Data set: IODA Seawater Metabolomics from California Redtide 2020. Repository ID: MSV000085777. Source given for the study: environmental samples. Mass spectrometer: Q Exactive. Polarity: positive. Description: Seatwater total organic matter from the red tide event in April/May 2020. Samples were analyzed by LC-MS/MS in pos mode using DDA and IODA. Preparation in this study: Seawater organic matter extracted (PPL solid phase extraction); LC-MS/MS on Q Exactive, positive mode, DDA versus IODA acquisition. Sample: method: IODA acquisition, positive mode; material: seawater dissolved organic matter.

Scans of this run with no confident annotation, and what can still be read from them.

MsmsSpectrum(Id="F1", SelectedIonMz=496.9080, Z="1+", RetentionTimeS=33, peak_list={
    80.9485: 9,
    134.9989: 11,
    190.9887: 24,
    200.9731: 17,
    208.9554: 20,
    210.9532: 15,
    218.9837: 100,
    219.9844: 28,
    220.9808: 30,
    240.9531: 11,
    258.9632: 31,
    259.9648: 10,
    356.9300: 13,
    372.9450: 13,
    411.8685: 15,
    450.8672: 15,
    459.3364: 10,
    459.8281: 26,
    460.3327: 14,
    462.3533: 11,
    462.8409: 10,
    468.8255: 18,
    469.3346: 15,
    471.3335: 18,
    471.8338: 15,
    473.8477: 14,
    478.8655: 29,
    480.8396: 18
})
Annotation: Likely inorganic or metal-containing ion.

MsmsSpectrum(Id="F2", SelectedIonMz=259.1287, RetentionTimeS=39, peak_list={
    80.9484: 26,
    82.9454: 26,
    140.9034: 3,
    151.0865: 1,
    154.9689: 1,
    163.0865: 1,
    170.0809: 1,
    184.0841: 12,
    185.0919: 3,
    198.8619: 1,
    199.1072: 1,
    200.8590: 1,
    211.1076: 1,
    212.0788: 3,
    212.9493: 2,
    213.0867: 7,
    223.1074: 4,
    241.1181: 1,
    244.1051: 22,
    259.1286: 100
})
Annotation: C11H19N2O5+; most likely C11H18N2O5 as [M+H]+. No structure assigned.

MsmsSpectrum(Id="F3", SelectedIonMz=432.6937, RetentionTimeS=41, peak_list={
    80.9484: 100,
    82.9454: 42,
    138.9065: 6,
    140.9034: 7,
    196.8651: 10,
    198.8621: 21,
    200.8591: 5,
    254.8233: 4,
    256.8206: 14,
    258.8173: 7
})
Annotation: Likely inorganic or metal-containing ion.

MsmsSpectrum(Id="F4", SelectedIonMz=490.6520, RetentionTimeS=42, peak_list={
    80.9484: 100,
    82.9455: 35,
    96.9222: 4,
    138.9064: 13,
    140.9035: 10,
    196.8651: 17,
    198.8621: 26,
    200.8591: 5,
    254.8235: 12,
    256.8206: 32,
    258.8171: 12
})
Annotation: Likely inorganic or metal-containing ion.

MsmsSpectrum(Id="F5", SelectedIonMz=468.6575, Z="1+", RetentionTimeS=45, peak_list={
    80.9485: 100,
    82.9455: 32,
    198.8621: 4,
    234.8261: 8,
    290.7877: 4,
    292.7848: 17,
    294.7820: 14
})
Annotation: Likely inorganic or metal-containing ion.

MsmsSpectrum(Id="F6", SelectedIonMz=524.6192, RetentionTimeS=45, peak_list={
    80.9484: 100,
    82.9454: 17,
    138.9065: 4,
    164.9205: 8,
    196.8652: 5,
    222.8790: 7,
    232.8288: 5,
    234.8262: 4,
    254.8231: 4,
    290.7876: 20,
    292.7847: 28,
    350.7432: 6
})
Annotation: Likely inorganic or metal-containing ion.

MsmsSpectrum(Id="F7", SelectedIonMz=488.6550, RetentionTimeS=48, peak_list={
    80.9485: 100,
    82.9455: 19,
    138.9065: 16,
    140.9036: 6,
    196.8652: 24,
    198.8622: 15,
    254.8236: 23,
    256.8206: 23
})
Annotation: Likely inorganic or metal-containing ion.

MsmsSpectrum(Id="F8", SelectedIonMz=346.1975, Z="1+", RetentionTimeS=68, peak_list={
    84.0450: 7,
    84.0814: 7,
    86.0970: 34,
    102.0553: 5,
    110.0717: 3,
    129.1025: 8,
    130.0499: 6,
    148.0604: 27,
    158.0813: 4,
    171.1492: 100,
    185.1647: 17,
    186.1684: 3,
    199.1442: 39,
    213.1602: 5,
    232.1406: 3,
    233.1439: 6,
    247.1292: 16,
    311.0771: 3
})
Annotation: [M+H]+ of C15H27N3O6; a weak lead is Val-Val-Glu, CC(C)C(N)C(=O)NC(C(=O)NC(CCC(=O)O)C(=O)O)C(C)C or something close to it.
Peaks: 84.0450 C4H6NO+; 84.0814 C5H10N+; 86.0970 C5H12N+; 102.0553 C4H8NO2+; 129.1025 C6H13N2O+; 130.0499 C5H8NO3+; 148.0604 C5H10NO4+; 158.0813 C7H12NO3+; 171.1492 C9H19N2O+; 185.1647 C10H21N2O+; 199.1442 C10H19N2O2+; 213.1602 C11H21N2O2+; 247.1292 C10H19N2O5+
Candidates for C15H27N3O6 [M+H]+, with the chance of each: Val-Val-Glu, CC(C)C(N)C(=O)NC(C(=O)NC(CCC(=O)O)C(=O)O)C(C)C (0.52); none of these (0.48)

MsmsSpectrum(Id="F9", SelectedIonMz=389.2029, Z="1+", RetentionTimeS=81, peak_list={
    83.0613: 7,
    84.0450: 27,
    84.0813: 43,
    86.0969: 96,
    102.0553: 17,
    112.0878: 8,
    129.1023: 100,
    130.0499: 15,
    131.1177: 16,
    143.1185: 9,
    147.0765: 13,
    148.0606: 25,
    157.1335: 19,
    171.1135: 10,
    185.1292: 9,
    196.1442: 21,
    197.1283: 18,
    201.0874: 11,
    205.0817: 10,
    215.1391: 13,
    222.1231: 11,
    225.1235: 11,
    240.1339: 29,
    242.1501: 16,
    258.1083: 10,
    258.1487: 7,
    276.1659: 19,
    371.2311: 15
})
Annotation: C16H29N4O7+; most likely C16H28N4O7 as [M+H]+. No structure assigned. This scan alone may not settle the call.
Peaks: 83.0613 C4H7N2+; 84.0450 C4H6NO+; 84.0813 C5H10N+; 86.0969 C5H12N+; 102.0553 C4H8NO2+; 112.0878 C5H10N3+; 129.1023 C6H13N2O+; 130.0499 C5H8NO3+; 131.1177 C6H15N2O+; 143.1185 C7H15N2O+; 147.0765 C5H11N2O3+; 148.0606 C5H10NO4+; 157.1335 C8H17N2O+; 171.1135 C8H15N2O2+; 185.1292 C9H17N2O2+; 196.1442 C10H18N3O+; 197.1283 C10H17N2O2+; 201.0874 C8H13N2O4+; 205.0817 C7H13N2O5+; 215.1391 C10H19N2O3+; 222.1231 C11H16N3O2+; 225.1235 C11H17N2O3+; 240.1339 C11H18N3O3+; 242.1501 C11H20N3O3+; 258.1083 C10H16N3O5+

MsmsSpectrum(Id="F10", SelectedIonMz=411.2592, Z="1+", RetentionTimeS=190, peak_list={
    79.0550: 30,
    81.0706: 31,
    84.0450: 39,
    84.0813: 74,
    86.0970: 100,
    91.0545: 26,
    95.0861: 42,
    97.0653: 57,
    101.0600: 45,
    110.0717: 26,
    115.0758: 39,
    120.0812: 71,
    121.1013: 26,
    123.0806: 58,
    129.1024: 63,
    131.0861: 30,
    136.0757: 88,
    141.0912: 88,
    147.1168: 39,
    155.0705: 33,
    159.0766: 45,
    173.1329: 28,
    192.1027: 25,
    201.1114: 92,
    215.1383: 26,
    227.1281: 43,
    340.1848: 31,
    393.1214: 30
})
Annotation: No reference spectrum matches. Formula candidates: C20H35N4O5+ (92% of fragment height). Low-mass fragments fit 173.1329 C13H17+, 159.0766 C6H11N2O3+, 155.0705 C8H11O3+, 147.1168 C11H15+, 141.0912 C8H13O2+, 136.0757 C8H10NO+, 131.0861 C10H11+, 129.1024 C6H13N2O+, 123.0806 C8H11O+, 121.1013 C9H13+, 120.0812 C8H10N+, 115.0758 C6H11O2+, 101.0600 C5H9O2+, 97.0653 C6H9O+, 95.0861 C7H11+, 91.0545 C7H7+, 86.0970 C5H12N+, 84.0813 C5H10N+, 84.0450 C4H6NO+, 81.0706 C6H9+.

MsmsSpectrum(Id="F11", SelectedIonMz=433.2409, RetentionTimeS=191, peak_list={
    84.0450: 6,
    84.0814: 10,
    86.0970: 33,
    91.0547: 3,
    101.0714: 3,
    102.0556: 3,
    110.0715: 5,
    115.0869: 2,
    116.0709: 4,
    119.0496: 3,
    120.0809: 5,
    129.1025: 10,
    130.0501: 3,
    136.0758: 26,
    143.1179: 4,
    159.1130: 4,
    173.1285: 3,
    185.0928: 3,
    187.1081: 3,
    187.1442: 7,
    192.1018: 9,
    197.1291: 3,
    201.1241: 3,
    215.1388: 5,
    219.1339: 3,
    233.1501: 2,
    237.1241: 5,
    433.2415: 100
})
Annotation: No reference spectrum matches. No confident formula. Low-mass fragments fit 173.1285 C8H17N2O2+, 159.1130 C7H15N2O2+, 143.1179 C7H15N2O+, 136.0758 C8H10NO+, 130.0501 C5H8NO3+, 129.1025 C6H13N2O+, 120.0809 C8H10N+, 116.0709 C5H10NO2+, 115.0869 C5H11N2O+, 110.0715 C5H8N3+, 102.0556 C4H8NO2+, 101.0714 C4H9N2O+, 91.0547 C7H7+, 86.0970 C5H12N+, 84.0814 C5H10N+, 84.0450 C4H6NO+.

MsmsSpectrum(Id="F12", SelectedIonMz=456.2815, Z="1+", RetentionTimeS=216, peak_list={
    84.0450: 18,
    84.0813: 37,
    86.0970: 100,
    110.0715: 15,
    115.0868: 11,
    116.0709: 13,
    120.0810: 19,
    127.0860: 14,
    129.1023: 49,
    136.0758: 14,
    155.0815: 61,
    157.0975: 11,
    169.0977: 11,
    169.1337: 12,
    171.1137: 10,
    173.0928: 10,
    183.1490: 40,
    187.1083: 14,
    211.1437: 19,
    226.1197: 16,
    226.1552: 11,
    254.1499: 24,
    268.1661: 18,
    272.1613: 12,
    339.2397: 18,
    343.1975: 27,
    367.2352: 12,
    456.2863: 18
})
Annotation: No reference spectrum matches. Formula candidates: C21H38N5O6+ (100% of fragment height). Low-mass fragments fit 173.0928 C7H13N2O3+, 169.1337 C9H17N2O+, 169.0977 C8H13N2O2+, 157.0975 C7H13N2O2+, 155.0815 C7H11N2O2+, 136.0758 C8H10NO+, 129.1023 C6H13N2O+, 120.0810 C8H10N+, 116.0709 C5H10NO2+, 115.0868 C5H11N2O+, 110.0715 C5H8N3+, 86.0970 C5H12N+, 84.0813 C5H10N+, 84.0450 C4H6NO+.

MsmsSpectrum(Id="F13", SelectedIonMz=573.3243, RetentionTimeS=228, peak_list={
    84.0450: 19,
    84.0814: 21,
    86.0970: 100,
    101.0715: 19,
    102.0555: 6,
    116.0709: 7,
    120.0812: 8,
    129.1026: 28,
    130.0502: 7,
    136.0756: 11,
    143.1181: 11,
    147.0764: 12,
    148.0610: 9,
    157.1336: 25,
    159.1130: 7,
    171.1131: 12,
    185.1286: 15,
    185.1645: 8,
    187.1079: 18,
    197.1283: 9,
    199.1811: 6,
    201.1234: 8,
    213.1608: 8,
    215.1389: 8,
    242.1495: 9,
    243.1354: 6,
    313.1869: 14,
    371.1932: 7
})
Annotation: C25H45N6O9+; most likely C25H44N6O9 as [M+H]+. No structure assigned. This scan alone may not settle the call.
Peaks: 84.0450 C4H6NO+; 84.0814 C5H10N+; 86.0970 C5H12N+; 101.0715 C4H9N2O+; 102.0555 C4H8NO2+; 116.0709 C5H10NO2+; 120.0812 C8H10N+; 129.1026 C6H13N2O+; 130.0502 C5H8NO3+; 136.0756 C8H10NO+; 143.1181 C7H15N2O+; 147.0764 C5H11N2O3+; 157.1336 C8H17N2O+; 159.1130 C7H15N2O2+; 171.1131 C8H15N2O2+; 185.1286 C9H17N2O2+; 185.1645 C10H21N2O+; 187.1079 C8H15N2O3+; 197.1283 C10H17N2O2+; 199.1811 C11H23N2O+; 201.1234 C9H17N2O3+; 213.1608 C11H21N2O2+; 215.1389 C10H19N2O3+; 242.1495 C11H20N3O3+; 243.1354 C12H15N6+; 371.1932 C16H27N4O6+

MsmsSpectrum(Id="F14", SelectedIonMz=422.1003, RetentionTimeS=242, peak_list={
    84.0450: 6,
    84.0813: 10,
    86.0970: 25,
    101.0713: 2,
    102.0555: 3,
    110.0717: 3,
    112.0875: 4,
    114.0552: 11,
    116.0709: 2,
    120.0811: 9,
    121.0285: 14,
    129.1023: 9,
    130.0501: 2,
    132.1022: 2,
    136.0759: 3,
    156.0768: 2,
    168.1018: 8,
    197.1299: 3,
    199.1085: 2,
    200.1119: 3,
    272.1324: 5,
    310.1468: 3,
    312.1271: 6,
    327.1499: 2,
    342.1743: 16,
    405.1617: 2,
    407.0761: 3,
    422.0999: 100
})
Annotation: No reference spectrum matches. No confident formula. Low-mass fragments fit 156.0768 C6H10N3O2+, 136.0759 C8H10NO+, 132.1022 C6H14NO2+, 130.0501 C5H8NO3+, 129.1023 C6H13N2O+, 120.0811 C8H10N+, 116.0709 C5H10NO2+, 114.0552 C5H8NO2+, 102.0555 C4H8NO2+, 101.0713 C4H9N2O+, 86.0970 C5H12N+, 84.0813 C5H10N+, 84.0450 C4H6NO+.

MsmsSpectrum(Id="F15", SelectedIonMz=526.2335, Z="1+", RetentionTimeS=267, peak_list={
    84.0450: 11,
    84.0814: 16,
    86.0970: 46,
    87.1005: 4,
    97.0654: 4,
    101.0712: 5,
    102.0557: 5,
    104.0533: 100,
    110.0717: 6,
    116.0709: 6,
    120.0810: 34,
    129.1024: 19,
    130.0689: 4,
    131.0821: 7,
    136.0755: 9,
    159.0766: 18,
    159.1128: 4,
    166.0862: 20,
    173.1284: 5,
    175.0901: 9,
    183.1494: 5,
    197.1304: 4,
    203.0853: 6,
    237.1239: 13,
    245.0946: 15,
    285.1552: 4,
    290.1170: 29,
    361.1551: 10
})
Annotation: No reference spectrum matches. No confident formula. Low-mass fragments fit 159.0766 C6H11N2O3+, 136.0755 C8H10NO+, 131.0821 C5H11N2O2+, 129.1024 C6H13N2O+, 120.0810 C8H10N+, 116.0709 C5H10NO2+, 110.0717 C5H8N3+, 102.0557 C4H8NO2+, 86.0970 C5H12N+, 84.0814 C5H10N+, 84.0450 C4H6NO+.

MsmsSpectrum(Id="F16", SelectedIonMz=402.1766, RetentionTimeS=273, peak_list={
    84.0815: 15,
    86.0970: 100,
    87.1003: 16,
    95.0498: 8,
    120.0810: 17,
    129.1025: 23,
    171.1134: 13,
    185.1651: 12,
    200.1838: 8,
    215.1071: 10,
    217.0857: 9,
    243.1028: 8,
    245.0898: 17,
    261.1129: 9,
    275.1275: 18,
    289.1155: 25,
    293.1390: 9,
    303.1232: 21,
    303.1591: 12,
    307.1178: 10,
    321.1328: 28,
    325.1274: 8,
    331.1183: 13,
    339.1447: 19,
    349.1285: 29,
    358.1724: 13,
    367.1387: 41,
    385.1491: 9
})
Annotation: Ion formula probably C18H28NO9+. This scan alone may not settle the call.
Peaks: 95.0498 C6H7O+; 215.1071 C14H15O2+; 217.0857 C13H13O3+; 243.1028 C15H15O3+; 245.0898 C10H15NO6+•; 261.1129 C15H17O4+; 275.1275 C16H19O4+; 289.1155 C12H19NO7+•; 293.1390 C16H21O5+; 303.1232 C17H19O5+; 307.1178 C16H19O6+; 321.1328 C17H21O6+; 325.1274 C16H21O7+; 331.1183 C18H19O6+; 339.1447 C17H23O7+; 349.1285 C18H21O7+; 367.1387 C18H23O8+; 385.1491 C18H25O9+

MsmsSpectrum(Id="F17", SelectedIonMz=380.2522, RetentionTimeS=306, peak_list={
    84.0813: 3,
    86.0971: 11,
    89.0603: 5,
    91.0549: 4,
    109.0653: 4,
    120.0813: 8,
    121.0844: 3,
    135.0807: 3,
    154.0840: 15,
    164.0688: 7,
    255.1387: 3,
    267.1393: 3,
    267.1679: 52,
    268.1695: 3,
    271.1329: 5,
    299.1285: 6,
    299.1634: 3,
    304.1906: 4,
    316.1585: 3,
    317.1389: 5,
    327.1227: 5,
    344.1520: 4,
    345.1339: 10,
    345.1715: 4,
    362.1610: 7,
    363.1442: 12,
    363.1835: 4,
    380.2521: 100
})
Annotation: Ion formula probably C18H35N3NaO4+.
Peaks: 84.0813 C5H10N+; 86.0971 C5H12N+; 91.0549 C7H7+; 109.0653 C7H9O+; 120.0813 C8H10N+; 135.0807 C9H11O+; 154.0840 C6H13NNaO2+; 164.0688 C7H11NNaO2+; 267.1679 C12H24N2NaO3+; 380.2521 precursor
Candidates for C18H35N3O4 [M+Na]+, with the chance of each: Leu-leu-leu, CC(C)CC(N)C(=O)NC(CC(C)C)C(=O)NC(CC(C)C)C(=O)O (0.15); none of these (0.85)

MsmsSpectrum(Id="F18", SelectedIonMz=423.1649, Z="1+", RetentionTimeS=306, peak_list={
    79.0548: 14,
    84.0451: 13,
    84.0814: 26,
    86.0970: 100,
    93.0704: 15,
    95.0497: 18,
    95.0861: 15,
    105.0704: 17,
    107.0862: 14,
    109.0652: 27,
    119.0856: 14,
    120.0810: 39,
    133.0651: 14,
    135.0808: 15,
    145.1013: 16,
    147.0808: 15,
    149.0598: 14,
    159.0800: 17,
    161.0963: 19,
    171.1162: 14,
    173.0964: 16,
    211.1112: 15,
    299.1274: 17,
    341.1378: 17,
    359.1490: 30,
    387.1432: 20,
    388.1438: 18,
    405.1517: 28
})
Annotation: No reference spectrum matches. No confident formula. Neutral losses: CH2O2 + H2O to 359.1490. Low-mass fragments fit 145.1013 C11H13+, 135.0808 C9H11O+, 120.0810 C8H10N+, 119.0856 C9H11+, 109.0652 C7H9O+, 107.0862 C8H11+, 105.0704 C8H9+, 95.0861 C7H11+, 95.0497 C6H7O+, 93.0704 C7H9+, 86.0970 C5H12N+, 84.0814 C5H10N+, 84.0451 C4H6NO+, 79.0548 C6H7+.

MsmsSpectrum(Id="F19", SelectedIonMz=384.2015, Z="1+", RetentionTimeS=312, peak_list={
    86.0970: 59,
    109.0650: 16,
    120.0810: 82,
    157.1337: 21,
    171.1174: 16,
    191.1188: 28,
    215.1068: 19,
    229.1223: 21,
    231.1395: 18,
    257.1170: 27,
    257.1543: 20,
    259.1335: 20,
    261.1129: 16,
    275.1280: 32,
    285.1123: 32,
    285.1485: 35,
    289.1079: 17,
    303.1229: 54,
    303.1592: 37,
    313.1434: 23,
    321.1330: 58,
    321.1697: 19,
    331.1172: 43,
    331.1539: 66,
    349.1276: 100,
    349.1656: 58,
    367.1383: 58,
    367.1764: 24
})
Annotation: Ion formula C19H30NO7+; adduct and structure open.
Peaks: 109.0650 C7H9O+; 171.1174 C13H15+; 257.1170 C16H17O3+; 257.1543 C17H21O2+; 259.1335 C16H19O3+; 275.1280 C16H19O4+; 285.1123 C17H17O4+; 285.1485 C18H21O3+; 289.1079 C16H17O5+; 303.1229 C17H19O5+; 303.1592 C18H23O4+; 313.1434 C19H21O4+; 321.1330 C17H21O6+; 321.1697 C18H25O5+; 331.1539 C19H23O5+; 349.1656 C19H25O6+; 367.1764 C19H27O7+
